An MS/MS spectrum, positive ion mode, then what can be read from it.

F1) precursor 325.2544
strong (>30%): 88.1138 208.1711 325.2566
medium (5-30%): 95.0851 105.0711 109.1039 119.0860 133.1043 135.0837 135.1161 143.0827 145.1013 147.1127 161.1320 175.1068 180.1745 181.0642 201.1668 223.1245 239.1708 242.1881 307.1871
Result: Small ions: 161.1320 C12H17+, 145.1013 C11H13+, 119.0860 C9H11+, 95.0851 C7H11+. No formula scored well. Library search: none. RT 4.0 min.

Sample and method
Species: Mus musculus
Sample metadata: genotype: db/db; material: retina; health: diabetic; enos background: +/+
Title: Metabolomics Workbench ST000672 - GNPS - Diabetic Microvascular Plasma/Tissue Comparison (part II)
